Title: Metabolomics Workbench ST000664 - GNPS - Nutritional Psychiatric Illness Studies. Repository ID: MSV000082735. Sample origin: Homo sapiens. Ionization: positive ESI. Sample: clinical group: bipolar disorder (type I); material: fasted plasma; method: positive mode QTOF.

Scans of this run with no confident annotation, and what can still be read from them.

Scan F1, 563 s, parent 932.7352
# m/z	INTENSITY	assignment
59.062	12
184.073	12
337.273	17	C21H37O3+
611.468	23	C39H63O5+
613.482	18	C39H65O5+
621.486	181	C41H65O4+
623.504	156	C41H67O4+
647.501	12	C43H67O4+
915.706	80	C59H95O7+ (loss of NH3)
932.741	999	C59H98NO7+ precursor
Assignment: Ion formula probably C59H98NO7+.

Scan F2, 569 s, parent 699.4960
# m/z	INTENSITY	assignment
59.063	29
267.272	17
341.306	744	C21H41O3+
342.309	688
579.532	223	C37H71O4+
601.521	185	C39H69O4+ (loss of H3PO4)
608.572	146
664.625	29
682.604	195
699.493	999	C39H72O8P+ precursor
Assignment: Probably PA 36:3, C39H71O8P, as [M+H]+.

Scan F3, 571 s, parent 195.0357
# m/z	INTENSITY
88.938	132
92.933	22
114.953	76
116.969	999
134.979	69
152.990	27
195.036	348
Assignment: Likely inorganic or metal-containing ion.

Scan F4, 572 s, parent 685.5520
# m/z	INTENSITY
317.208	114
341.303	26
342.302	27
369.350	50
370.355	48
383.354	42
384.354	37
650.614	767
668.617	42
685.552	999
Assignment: Composition C45H74NaO3+; not identified further. Another ion of the same compound would help confirm this.

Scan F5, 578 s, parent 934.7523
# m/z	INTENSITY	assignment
337.272	16
589.484	17	C37H65O5+
599.500	25
613.477	33
623.502	372	C41H67O4+
625.516	86
647.506	22	C43H67O4+
649.508	23
917.716	127
934.752	999	C59H100NO7+ precursor
Assignment: Ion C59H100NO7+, likely [M+NH4]+ of C59H96O7; structure open. Likely class: Glycerolipids.

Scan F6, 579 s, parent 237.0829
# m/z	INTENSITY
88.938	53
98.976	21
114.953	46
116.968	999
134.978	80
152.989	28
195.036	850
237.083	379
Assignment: Reads as calcium adduct ion (CaC8H21O3S+).

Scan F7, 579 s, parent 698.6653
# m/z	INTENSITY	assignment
341.305	114	C21H41O3+
397.368	126	C25H49O3+
663.626	999	C43H83O4+ (loss of H2O + NH3)
681.639	29
698.664	90	C43H88NO5+ precursor
Assignment: Ion formula probably C43H88NO5+.

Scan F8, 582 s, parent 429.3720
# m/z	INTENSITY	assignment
163.111	63	C11H15O+
165.090	198	C10H13O2+
177.090	44	C11H13O2+
195.036	37
205.122	24	C13H17O2+
219.139	30	C14H19O2+
371.057	120
383.329	38	C27H43O+ (loss of C2H6O)
401.344	61	C27H45O2+ (loss of C2H4)
429.372	999	C29H49O2+ precursor
Assignment: Ion C29H49O2+, likely [M+H]+ of C29H48O2; structure open. Likely class: Prenol lipids.
Candidates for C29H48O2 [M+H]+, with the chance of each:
  Cc1c(C)c2c(c(C)c1O)CCC(C)(C=CCC(C)CCCC(C)CCCC(C)C)O2 25%
  C=C(C)C(CCC(C)CCCC(C)C)CCC1(C)CCc2c(C)c(O)c(C)c(C)c2O1 3%
  something else 72%

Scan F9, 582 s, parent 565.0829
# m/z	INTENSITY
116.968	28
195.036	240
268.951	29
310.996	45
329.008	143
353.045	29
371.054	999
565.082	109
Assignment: Candidate ion formulas, none certain: C27H22N2O8PS+ 0.10.

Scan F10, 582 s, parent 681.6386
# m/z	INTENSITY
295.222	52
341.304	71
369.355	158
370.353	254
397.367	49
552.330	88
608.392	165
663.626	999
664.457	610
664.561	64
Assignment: Ion formula probably C43H85O5+.

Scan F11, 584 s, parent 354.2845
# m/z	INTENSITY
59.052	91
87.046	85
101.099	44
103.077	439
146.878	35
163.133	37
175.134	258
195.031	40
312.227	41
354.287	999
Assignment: Ion formula probably C17H40NO6+. This scan alone may not settle the call.

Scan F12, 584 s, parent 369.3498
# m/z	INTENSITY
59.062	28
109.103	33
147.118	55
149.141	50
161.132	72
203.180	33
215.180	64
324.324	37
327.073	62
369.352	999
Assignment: Composition C27H45+; not identified further. This scan alone may not settle the call.

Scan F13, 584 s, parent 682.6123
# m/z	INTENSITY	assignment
161.131	33
233.224	21
243.209	25
279.226	23
297.243	96	C18H33O3+
369.351	999	C27H45+
664.630	88
665.460	27
665.582	127
682.613	316	C45H80NO3+ precursor
Assignment: Ion formula probably C45H80NO3+. Another ion of the same compound would help confirm this.

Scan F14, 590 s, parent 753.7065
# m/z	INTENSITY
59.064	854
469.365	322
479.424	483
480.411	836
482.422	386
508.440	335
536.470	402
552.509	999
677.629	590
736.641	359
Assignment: Composition C46H93N2O5+; not identified further. Another ion of the same compound would help confirm this.

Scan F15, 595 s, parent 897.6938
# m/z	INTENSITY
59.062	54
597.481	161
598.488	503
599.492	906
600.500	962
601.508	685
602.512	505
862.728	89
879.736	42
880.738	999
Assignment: Composition C57H94NaO6+; not identified further. Another ion of the same compound would help confirm this.
